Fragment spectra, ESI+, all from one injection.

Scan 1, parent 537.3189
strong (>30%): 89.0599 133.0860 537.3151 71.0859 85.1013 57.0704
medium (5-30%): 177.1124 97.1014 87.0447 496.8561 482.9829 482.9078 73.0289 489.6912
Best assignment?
Tentative formulas, best first: C26H50O9P+ 0.68. Top candidate: [M+H]+ of C26H49O9P. Assuming C26H50O9P+: fragment formulas: 177.1124 C8H17O4+, 133.0860 C6H13O3+, 97.1014 C7H13+, 89.0599 C4H9O2+, 87.0447 C4H7O2+, 85.1013 C6H13+, 73.0289 C3H5O2+, 71.0859 C5H11+, 57.0704 C4H9+. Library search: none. RT = 373 s

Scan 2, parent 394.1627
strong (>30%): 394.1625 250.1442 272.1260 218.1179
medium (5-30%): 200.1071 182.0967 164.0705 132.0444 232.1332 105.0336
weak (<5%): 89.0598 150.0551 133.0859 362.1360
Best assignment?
Best ion formula, uncertain: C21H25NNaO5+. (p = 0.64). RT = 321 s.
Peak assignments: 105.0336 = C7H5O+; 132.0444 = C8H6NO+; 150.0551 = C8H8NO2+; 164.0705 = C9H10NO2+; 182.0967 = C13H12N+; 200.1071 = C13H14NO+; 218.1179 = C13H16NO2+; 232.1332 = C14H18NO2+; 250.1442 = C14H20NO3+; 272.1260 = C14H19NNaO3+; 394.1625 = precursor
Chance of each structure for C21H25NO5 [M+Na]+: CNCC(OC(=O)c1ccccc1)c1ccc(O)c(OC(=O)C(C)(C)C)c1 (in silico): 0.11; something else: 0.89

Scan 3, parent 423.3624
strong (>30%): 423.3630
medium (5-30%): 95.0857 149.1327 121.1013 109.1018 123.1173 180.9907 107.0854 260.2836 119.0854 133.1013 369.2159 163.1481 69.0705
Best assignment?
Best ion formula, uncertain: C30H47O+. (p = 0.89). RT = 450 s.
Peak assignments: 69.0705 = C5H9+; 95.0857 = C7H11+; 107.0854 = C8H11+; 109.1018 = C8H13+; 119.0854 = C9H11+; 121.1013 = C9H13+; 123.1173 = C9H15+; 133.1013 = C10H13+; 149.1327 = C11H17+; 163.1481 = C12H19+; 423.3630 = precursor

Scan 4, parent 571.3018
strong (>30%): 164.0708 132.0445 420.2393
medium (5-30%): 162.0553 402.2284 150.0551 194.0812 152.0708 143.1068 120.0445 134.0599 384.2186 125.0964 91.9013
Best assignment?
Best ion formula, uncertain: C31H43N2O8+. (p = 0.74). RT = 314 s.
Peak assignments: 120.0445 = C7H6NO+; 125.0964 = C8H13O+; 132.0445 = C8H6NO+; 134.0599 = C8H8NO+; 143.1068 = C8H15O2+; 150.0551 = C8H8NO2+; 152.0708 = C8H10NO2+; 162.0553 = C9H8NO2+; 164.0708 = C9H10NO2+; 194.0812 = C10H12NO3+; 384.2186 = C23H30NO4+; 402.2284 = C23H32NO5+; 420.2393 = C23H34NO6+

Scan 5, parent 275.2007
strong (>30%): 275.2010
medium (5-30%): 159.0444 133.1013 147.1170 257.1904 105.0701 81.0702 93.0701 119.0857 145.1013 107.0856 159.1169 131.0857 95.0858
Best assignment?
The ion is C18H27O2+. Likely class: Fatty Acyls. (p = 1.00). RT = 295 s.
Peak assignments: 81.0702 = C6H9+; 93.0701 = C7H9+; 95.0858 = C7H11+; 105.0701 = C8H9+; 107.0856 = C8H11+; 119.0857 = C9H11+; 131.0857 = C10H11+; 133.1013 = C10H13+; 145.1013 = C11H13+; 147.1170 = C11H15+; 159.1169 = C12H15+; 257.1904 = C18H25O+ loss of H2O; 275.2010 = precursor

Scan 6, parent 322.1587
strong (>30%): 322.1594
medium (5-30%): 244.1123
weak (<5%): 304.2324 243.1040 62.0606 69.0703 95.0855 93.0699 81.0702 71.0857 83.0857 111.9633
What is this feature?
Precursor loses C6H6 to 244.1123. Tentative formulas, best first: C16H24N3O2S+ 0.65; C24H20N+ 0.34. Top candidate: [M+H]+ of C16H23N3O2S. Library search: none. RT = 329 s

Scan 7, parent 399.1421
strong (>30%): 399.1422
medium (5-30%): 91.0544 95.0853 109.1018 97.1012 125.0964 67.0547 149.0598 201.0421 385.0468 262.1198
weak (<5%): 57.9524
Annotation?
Best ion formula, uncertain: C20H24NaO7+. This scan alone may not settle the call. (p = 0.69). RT = 271 s.
Peak assignments: 67.0547 = C5H7+; 91.0544 = C7H7+; 95.0853 = C7H11+; 97.1012 = C7H13+; 109.1018 = C8H13+; 125.0964 = C8H13O+; 149.0598 = C9H9O2+; 262.1198 = C15H18O4+•; 399.1422 = precursor
Chance of each structure for C20H24O7 [M+Na]+: Tripdiolide, CC(C)C12OC1C1OC13C1(C)CC(O)C4=C(COC4=O)C1CC1OC13C2O: 0.08; Triptolidenol, CC(C)(O)C12OC1C1OC13C1(C)CCC4=C(COC4=O)C1CC1OC13C2O: 0.03; something else: 0.89

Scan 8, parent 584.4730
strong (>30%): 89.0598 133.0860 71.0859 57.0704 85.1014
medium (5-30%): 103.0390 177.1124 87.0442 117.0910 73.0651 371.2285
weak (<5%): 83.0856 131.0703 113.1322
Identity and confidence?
Tentatively CCCCCCCCCCCCCCOCCOCCOCCOCCOCCOCCOCCOCCO or a related isomer (C30H62O9, [M+NH4]+). Likely class: Organooxygen compounds. (p = 0.51). RT = 356 s.
Peak assignments: 57.0704 = C4H9+; 71.0859 = C5H11+; 73.0651 = C4H9O+; 83.0856 = C6H11+; 85.1014 = C6H13+; 87.0442 = C4H7O2+; 89.0598 = C4H9O2+; 103.0390 = C4H7O3+; 113.1322 = C8H17+; 117.0910 = C6H13O2+; 131.0703 = C6H11O3+; 133.0860 = C6H13O3+; 177.1124 = C8H17O4+; 371.2285 = C16H35O9+
Chance of each structure for C30H62O9 [M+NH4]+: CCCCCCCCCCCCCCOCCOCCOCCOCCOCCOCCOCCOCCO: 0.51; something else: 0.49

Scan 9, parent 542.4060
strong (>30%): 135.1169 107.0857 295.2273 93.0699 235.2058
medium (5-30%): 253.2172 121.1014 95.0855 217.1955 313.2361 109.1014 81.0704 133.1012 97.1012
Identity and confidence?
Best ion formula, uncertain: C30H56NO7+. (p = 0.79). RT = 382 s.
Peak assignments: 81.0704 = C6H9+; 93.0699 = C7H9+; 95.0855 = C7H11+; 97.1012 = C7H13+; 107.0857 = C8H11+; 109.1014 = C8H13+; 121.1014 = C9H13+; 133.1012 = C10H13+; 135.1169 = C10H15+; 217.1955 = C16H25+; 235.2058 = C16H27O+; 253.2172 = C16H29O2+; 295.2273 = C18H31O3+

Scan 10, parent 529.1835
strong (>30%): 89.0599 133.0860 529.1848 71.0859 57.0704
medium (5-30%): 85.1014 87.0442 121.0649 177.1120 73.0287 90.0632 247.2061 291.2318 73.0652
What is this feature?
Low-mass fragments fit 133.0860 C6H13O3+, 121.0649 C8H9O+, 89.0599 C4H9O2+, 87.0442 C4H7O2+, 85.1014 C6H13+, 73.0652 C4H9O+, 73.0287 C3H5O2+, 71.0859 C5H11+, 57.0704 C4H9+. Commonly read as 133.0860 (polyethylene glycol unit), 89.0599 (polyethylene glycol unit), though other structures fit. Tentative formulas, best first: C29H30NaO8+ 0.23; C24H34O11P+ 0.22. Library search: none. RT = 340 s

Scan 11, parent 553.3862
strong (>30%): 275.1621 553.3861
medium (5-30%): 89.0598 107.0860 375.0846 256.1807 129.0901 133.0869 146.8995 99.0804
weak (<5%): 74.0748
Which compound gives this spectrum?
Best ion formula, uncertain: C33H54NaO5+. This ion alone may not settle the call. (p = 0.85). RT = 405 s.
Peak assignments: 99.0804 = C6H11O+; 107.0860 = C8H11+; 275.1621 = C15H24NaO3+; 553.3861 = precursor

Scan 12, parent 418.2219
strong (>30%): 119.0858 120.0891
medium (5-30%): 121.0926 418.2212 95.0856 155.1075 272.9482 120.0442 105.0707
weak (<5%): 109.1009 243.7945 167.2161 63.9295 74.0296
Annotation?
Low-mass fragments fit 119.0858 C9H11+, 95.0856 C7H11+. No confident formula. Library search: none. RT = 282 s

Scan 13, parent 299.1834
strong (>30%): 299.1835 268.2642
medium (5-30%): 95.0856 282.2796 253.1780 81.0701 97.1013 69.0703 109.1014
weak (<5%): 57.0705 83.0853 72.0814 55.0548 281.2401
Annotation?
Best ion formula, uncertain: C14H28NaO5+. This ion alone may not settle the call. (p = 0.75). RT = 288 s.
Peak assignments: 55.0548 = C4H7+; 57.0705 = C4H9+; 69.0703 = C5H9+; 81.0701 = C6H9+; 83.0853 = C6H11+; 95.0856 = C7H11+; 97.1013 = C7H13+; 109.1014 = C8H13+; 253.1780 = C13H26NaO3+ loss of CH2O2; 299.1835 = precursor

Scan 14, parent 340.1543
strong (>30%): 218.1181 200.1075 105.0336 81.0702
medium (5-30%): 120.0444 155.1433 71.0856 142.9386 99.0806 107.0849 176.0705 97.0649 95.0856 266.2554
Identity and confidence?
Best ion formula, uncertain: C20H22NO4+. (p = 0.82). RT = 316 s.
Peak assignments: 71.0856 = C5H11+; 81.0702 = C6H9+; 95.0856 = C7H11+; 97.0649 = C6H9O+; 99.0806 = C6H11O+; 105.0336 = C7H5O+; 107.0849 = C8H11+; 120.0444 = C7H6NO+; 176.0705 = C10H10NO2+; 200.1075 = C13H14NO+; 218.1181 = C13H16NO2+

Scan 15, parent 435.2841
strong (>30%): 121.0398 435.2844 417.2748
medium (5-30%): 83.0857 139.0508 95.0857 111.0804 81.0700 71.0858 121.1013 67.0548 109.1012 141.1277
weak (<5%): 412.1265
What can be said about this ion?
Precursor loses H2O to 417.2748. Low-mass fragments fit 141.1277 C9H17O+, 139.0508 C6H7N2O2+, 121.1013 C9H13+, 111.0804 C7H11O+, 109.1012 C8H13+, 95.0857 C7H11+, 83.0857 C6H11+, 81.0700 C6H9+, 71.0858 C5H11+, 67.0548 C5H7+. No confident formula. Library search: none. RT = 287 s

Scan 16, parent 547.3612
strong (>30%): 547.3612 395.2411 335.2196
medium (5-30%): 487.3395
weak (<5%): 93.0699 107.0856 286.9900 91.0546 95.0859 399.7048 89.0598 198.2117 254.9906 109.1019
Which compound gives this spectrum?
Best ion formula, uncertain: C30H52NaO7+. This ion alone may not settle the call. (p = 0.78). RT = 381 s.
Peak assignments: 93.0699 = C7H9+; 107.0856 = C8H11+; 335.2196 = C18H32NaO4+; 395.2411 = C20H36NaO6+; 487.3395 = C28H48NaO5+ loss of C2H4O2; 547.3612 = precursor

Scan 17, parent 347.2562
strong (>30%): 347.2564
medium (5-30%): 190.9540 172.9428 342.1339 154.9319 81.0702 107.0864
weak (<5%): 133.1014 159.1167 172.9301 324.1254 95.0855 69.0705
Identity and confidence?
Low-mass fragments fit 159.1167 C12H15+, 133.1014 C10H13+, 95.0855 C7H11+, 81.0702 C6H9+, 69.0705 C5H9+. No confident formula. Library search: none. RT = 280 s

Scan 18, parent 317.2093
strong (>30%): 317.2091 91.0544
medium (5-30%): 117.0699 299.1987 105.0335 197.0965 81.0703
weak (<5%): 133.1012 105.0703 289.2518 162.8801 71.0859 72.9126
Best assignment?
C18H30NaO3+; most likely C18H30O3 as [M+Na]+. No structure assigned. This ion alone may not settle the call. (p = 0.76). RT = 304 s.
Peak assignments: 81.0703 = C6H9+; 91.0544 = C7H7+; 105.0335 = C7H5O+; 105.0703 = C8H9+; 117.0699 = C9H9+; 133.1012 = C10H13+; 299.1987 = C18H28NaO2+ loss of H2O; 317.2091 = precursor

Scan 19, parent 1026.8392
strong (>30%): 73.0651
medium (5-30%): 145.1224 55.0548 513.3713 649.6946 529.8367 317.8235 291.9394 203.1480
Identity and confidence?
Low-mass fragments fit 145.1224 C8H17O2+, 73.0651 C4H9O+, 55.0548 C4H7+. No confident formula. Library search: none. RT = 507 s

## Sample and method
Sample origin: Homo sapiens
Instrument: Q Exactive
Preparation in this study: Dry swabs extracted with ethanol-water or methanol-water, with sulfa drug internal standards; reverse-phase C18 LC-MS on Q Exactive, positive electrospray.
This injection: time: day 23; method: C18 reverse phase, positive ESI, Q Exactive; clinical group: Staphylococcus aureus device infection; extract: ethanol-water (1:1); treatment: bacteriophage therapy with antibiotics; material: skin swab
Data set: Bacteriophage
